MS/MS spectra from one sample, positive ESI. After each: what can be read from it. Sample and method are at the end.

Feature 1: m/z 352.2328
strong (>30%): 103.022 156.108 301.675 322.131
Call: Ion formula probably C16H34NO7+. Another ion of the same compound would help confirm this. Much of the strong signal is not assigned to this ion. Eluted at 924 s. Energy setting: 30.

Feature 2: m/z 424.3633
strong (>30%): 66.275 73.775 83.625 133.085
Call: Ion formula probably C22H50NO6+. A better scan would help confirm this. Much of the strong signal is not assigned to this ion. Eluted at 919 s. Energy setting: 30.

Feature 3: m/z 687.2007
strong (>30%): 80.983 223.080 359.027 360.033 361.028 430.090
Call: Reads as siloxane background ion. A better scan would help confirm this. Estimated probability 0.93. Eluted at 917 s. Energy setting: 30.

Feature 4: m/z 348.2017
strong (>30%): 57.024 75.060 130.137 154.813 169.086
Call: Ion formula probably C16H30NO7+. Another ion of the same compound would help confirm this. Much of the strong signal is not assigned to this ion. Eluted at 923 s. Energy setting: 30.

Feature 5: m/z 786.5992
strong (>30%): 184.073 [C5H15NO4P+]
medium (5-30%): 86.480 617.551 [C40H73O4+]
Call: Ion formula C44H85NO8P+; adduct and structure open. Likely class: Glycerophospholipids. A better scan would help confirm this. Estimated probability 0.97. Eluted at 919 s. Energy setting: 30.

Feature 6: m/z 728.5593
strong (>30%): 339.289 [C21H39O3+]
medium (5-30%): 109.102 [C8H13+] 325.275
Call: Ion formula probably C41H79NO7P+. Estimated probability 0.86. Eluted at 917 s. Energy setting: 30.

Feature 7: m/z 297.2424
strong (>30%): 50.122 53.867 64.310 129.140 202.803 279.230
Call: Ion formula probably C18H33O3+. May be an in-source fragment. Much of the strong signal is not assigned to this ion. The spectrum may be mixed. Eluted at 916 s. Energy setting: 30.

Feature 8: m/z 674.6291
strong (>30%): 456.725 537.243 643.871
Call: Ion formula probably C40H84NO6+. Another ion of the same compound would help confirm this. Much of the strong signal is not assigned to this ion. Eluted at 917 s. Energy setting: 30.

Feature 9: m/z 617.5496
strong (>30%): 95.085 [C7H11+] 617.550 [precursor]
medium (5-30%): 67.054 [C5H7+] 69.070 [C5H9+] 81.070 [C6H9+] 83.085 [C6H11+] 97.101 [C7H13+] 107.086 [C8H11+] 109.101 [C8H13+] 111.116 [C8H15+] 121.101 [C9H13+] 123.117 [C9H15+] 135.117 [C10H15+] 149.132 [C11H17+] 265.253 [C18H33O+] 279.268 [C19H35O+]
weak (<5%): 71.085 [C5H11+] 93.069 [C7H9+] 113.096 [C7H13O+] 137.132 [C10H17+] 163.149 [C12H19+] 247.242 [C18H31+]
Call: Ion formula probably C40H73O4+. Eluted at 921 s. Energy setting: 30.

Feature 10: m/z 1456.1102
strong (>30%): 337.274 [C21H37O3+]
medium (5-30%): 294.316 [C20H40N+] 307.300 338.278 392.292 [C20H43NO4P+] 587.536
weak (<5%): 263.238
Call: Likely the lipid PE O-36:3 (C41H78NO7P, [2M+H]+). Another ion of the same compound would help confirm this. Estimated probability 0.78. Eluted at 927 s. Energy setting: 30.

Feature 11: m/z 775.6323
strong (>30%): 184.073 [C5H15NO4P+] 606.555
medium (5-30%): 95.085 [C7H11+] 101.005 170.058 194.026 249.845 254.010 368.004 467.022 517.773 588.572 605.548 [C39H73O4+] 733.510
Call: A weak lead: PE-Cer 41:1;O3, C43H87N2O7P, [M+H]+. Estimated probability 0.74. Eluted at 934 s. Energy setting: 30.

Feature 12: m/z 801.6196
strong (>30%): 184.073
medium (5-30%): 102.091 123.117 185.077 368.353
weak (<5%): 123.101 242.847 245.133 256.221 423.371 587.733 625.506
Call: [M+H]+ of C45H86NO8P; a weak lead is CCCCCC=CCC=CCCCCCCCC(=O)OC(COC(=O)CCCCCCCCCCCCCCCCCCC)COP(=O)(O)OCCN(C)C or something close to it. What was isolated is the M+1 isotope of that ion. Estimated probability 0.52. Eluted at 923 s. Energy setting: 30.

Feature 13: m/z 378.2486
strong (>30%): 59.061 97.065 [C6H9O+] 101.059 [C5H9O2+] 112.916 123.080 [C8H11O+] 199.969
Call: Ion formula C18H36NO7+; adduct and structure open. A better scan would help confirm this. Estimated probability 0.93. The spectrum may be mixed. Eluted at 933 s. Energy setting: 30.

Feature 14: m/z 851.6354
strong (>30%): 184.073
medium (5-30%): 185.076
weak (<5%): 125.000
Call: Ion formula probably C49H89NO8P+. Eluted at 918 s. Energy setting: 30.

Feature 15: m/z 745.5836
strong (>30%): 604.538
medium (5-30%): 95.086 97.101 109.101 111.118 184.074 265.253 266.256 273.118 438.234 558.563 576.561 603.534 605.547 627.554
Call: Ion formula probably C41H82N2O7P+. Another ion of the same compound would help confirm this. The spectrum may be mixed. Eluted at 916 s. Energy setting: 30.

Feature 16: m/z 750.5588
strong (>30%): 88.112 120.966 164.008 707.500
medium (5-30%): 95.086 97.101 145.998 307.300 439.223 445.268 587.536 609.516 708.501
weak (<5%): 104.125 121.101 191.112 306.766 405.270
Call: Low-mass fragments fit 97.101 C7H13+, 95.086 C7H11+, 88.112 C5H14N+. The spectrum may be mixed. Eluted at 932 s. Energy setting: 30.

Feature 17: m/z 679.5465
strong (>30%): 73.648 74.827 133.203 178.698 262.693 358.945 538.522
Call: Ion formula C37H77NO7P+; adduct and structure open. What was isolated is the M+1 isotope of that ion. The spectrum may be mixed. Eluted at 916 s. Energy setting: 30.

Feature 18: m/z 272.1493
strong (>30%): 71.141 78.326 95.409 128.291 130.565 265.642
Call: Ion formula probably C13H22NO5+. Another ion of the same compound would help confirm this. Much of the strong signal is not assigned to this ion. The spectrum may be mixed. Eluted at 922 s. Energy setting: 30.

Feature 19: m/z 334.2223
strong (>30%): 113.060 [C6H9O2+] 291.926
Call: Ion formula C16H32NO6+; adduct and structure open. A better scan would help confirm this. Estimated probability 0.92. The spectrum may be mixed. Eluted at 919 s. Energy setting: 30.

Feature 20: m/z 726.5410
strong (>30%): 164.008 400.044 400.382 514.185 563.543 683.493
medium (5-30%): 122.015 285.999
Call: Ion formula C39H78NNaO7P+; adduct and structure open. A better scan would help confirm this. Eluted at 928 s. Energy setting: 30.

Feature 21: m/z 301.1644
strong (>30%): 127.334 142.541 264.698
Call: Ion formula probably C15H25O6+. Another ion of the same compound would help confirm this. Much of the strong signal is not assigned to this ion. Eluted at 918 s. Energy setting: 30.

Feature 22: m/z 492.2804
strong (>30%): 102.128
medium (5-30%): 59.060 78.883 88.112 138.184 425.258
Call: Low-mass fragments fit 102.128 C6H16N+, 88.112 C5H14N+, 59.060 C2H7N2+. The spectrum may be mixed. Eluted at 933 s. Energy setting: 30.

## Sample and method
Mass spectrometer: Thermo Orbitrap ID-X Tribrid
Study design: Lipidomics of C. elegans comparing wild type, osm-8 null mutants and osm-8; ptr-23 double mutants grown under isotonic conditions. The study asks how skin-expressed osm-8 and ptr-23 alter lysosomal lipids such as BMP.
Run type: pooled QC
Method: positive mode lipidomics, C18
Sample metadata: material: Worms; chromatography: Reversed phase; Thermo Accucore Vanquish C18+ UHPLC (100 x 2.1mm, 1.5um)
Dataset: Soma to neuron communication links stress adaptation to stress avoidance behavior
